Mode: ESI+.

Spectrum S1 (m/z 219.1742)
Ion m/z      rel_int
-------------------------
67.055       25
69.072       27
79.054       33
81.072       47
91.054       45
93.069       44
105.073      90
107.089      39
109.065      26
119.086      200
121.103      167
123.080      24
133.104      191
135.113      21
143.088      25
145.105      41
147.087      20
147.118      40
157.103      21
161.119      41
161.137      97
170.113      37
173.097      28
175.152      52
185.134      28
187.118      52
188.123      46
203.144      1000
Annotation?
Formula candidates: C15H23O+ (42% of fragment height). By mass alone: 119.086 C9H11+. RT = 27 s

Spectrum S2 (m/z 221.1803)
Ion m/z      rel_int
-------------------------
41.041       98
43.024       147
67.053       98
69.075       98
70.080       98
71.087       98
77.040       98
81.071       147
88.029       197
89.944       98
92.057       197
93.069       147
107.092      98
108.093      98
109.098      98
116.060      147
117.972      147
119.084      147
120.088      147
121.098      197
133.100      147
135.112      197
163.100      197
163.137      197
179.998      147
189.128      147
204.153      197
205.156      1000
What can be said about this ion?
Mass differences fit NH3 to 204.153. By mass alone: 71.087 C5H11+. RT = 28 s

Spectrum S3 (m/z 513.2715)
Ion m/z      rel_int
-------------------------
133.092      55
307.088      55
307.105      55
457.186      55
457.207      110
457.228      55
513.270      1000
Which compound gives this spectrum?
Composition C28H43NaO5P+; not identified further. Another ion of the same compound would help confirm this. RT = 21 s

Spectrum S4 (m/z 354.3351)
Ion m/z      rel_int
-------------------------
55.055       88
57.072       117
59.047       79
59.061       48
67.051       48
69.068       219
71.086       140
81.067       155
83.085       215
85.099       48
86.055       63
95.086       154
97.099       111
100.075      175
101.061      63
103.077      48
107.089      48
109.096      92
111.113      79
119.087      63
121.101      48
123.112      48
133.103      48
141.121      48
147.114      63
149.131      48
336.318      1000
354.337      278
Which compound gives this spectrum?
Ion formula probably C22H44NO2+. A better scan would help confirm this. Some main peaks are unassigned, so the spectrum may be mixed. RT = 32 s

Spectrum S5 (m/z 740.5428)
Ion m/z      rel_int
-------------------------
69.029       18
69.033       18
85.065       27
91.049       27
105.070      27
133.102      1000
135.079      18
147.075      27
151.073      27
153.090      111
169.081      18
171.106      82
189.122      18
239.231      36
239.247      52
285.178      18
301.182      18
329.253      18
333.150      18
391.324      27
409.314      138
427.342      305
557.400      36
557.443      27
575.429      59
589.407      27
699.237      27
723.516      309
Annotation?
Mass differences fit NH3 to 723.516. By mass alone: 133.102 C10H13+. RT = 27 s

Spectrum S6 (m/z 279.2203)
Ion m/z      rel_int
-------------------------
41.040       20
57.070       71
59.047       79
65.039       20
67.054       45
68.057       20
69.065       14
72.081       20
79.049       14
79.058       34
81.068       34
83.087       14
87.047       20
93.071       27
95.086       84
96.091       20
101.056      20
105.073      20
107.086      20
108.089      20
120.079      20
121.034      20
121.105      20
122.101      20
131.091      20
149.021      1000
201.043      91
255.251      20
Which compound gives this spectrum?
By mass alone: 57.070 C4H9+. RT = 33 s

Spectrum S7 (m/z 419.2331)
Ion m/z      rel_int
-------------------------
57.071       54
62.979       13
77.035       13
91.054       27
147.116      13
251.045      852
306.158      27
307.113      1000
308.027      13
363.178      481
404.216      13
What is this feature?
Ion formula probably C24H36O4P+. Possibly formed in the source. Some main peaks are unassigned, so the spectrum may be mixed. RT = 23 s

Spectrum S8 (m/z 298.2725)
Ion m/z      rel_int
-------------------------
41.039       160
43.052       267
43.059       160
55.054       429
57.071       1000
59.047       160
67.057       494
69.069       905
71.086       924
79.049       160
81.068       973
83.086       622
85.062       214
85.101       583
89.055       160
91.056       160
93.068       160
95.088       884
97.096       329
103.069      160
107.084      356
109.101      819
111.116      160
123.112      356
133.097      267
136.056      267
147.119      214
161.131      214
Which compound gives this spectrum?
Assigned ions: 71.086 C5H11+, 69.069 C5H9+, 57.071 C4H9+. Composition C18H36NO2+; not identified further. Some main peaks are unassigned, so the spectrum may be mixed. RT = 32 s

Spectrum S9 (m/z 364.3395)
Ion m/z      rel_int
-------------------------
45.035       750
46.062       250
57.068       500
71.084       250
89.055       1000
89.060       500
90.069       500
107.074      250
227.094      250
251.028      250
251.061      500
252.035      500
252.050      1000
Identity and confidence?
Ion formula probably C20H46NO4+. Another ion of the same compound would help confirm this. Some main peaks are unassigned, so the spectrum may be mixed. The spectrum may be mixed. RT = 25 s

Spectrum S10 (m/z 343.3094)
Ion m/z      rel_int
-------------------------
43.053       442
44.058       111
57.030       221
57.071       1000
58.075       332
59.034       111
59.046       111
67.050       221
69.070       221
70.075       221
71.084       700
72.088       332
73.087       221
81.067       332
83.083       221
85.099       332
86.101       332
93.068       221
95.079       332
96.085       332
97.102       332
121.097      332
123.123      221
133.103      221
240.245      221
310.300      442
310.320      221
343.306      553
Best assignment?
Formula candidates: C23H39N2+ (35% of fragment height). By mass alone: 97.102 C7H13+, 71.084 C5H11+, 69.070 C5H9+, 57.071 C4H9+, 43.053 C3H7+. RT = 32 s

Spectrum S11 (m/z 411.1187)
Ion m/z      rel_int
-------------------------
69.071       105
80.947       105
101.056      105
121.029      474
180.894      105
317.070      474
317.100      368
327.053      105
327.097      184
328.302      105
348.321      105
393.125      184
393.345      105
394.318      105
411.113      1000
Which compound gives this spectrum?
Formula candidates: C21H19N2O7+ (53% of fragment height). By mass alone: 69.071 C5H9+. The spectrum may be mixed. RT = 8 s

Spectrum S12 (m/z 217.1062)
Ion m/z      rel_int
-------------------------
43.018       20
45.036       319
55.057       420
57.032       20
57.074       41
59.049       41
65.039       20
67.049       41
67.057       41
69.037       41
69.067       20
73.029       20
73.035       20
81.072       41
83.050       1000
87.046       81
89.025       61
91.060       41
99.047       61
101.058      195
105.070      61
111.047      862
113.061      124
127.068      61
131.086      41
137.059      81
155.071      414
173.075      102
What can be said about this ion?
C10H17O5+; most likely C10H16O5 as [M+H]+. No structure assigned. A better scan would help confirm this. Confidence 0.83. RT = 31 s.
Possible structures (probability): Lactone G (AA-DEG), O=C1CCCCC(=O)OCCOCCO1 as [M+H]+ 30%; bis(2-hydroxyethyl) hexanedioate, O=C(CCCCC(=O)OCCO)OCCO as [M+H-H2O]+ 11%; not listed 59%

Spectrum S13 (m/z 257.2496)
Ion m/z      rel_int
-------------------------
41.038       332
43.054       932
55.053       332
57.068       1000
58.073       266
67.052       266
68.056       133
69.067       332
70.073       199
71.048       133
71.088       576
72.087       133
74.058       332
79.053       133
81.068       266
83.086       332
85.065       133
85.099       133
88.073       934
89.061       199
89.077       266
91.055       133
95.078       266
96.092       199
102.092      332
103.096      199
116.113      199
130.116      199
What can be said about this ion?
By mass alone: 83.086 C6H11+, 57.068 C4H9+, 43.054 C3H7+, 41.038 C3H5+. RT = 31 s

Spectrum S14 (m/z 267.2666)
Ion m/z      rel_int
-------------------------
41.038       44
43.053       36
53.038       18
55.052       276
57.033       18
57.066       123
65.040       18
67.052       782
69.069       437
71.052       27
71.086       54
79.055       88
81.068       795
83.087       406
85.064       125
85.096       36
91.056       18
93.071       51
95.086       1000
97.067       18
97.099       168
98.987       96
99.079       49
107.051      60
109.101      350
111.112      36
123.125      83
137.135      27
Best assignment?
Ion formula probably C18H35O+. A better scan would help confirm this. Some main peaks are unassigned, so the spectrum may be mixed. RT = 31 s

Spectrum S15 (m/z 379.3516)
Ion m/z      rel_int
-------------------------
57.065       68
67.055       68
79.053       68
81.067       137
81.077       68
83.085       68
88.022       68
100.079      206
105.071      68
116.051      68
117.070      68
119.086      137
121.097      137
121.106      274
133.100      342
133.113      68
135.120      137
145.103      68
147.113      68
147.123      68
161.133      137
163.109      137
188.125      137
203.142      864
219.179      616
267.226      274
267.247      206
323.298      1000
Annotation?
By mass alone: 147.123 C5H15N4O+, 119.086 C9H11+, 117.070 C9H9+, 83.085 C6H11+, 67.055 C5H7+. RT = 27 s

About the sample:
Sample origin: Homo sapiens
Acquired on: ABI Sciex 6600 TripleTOF
Study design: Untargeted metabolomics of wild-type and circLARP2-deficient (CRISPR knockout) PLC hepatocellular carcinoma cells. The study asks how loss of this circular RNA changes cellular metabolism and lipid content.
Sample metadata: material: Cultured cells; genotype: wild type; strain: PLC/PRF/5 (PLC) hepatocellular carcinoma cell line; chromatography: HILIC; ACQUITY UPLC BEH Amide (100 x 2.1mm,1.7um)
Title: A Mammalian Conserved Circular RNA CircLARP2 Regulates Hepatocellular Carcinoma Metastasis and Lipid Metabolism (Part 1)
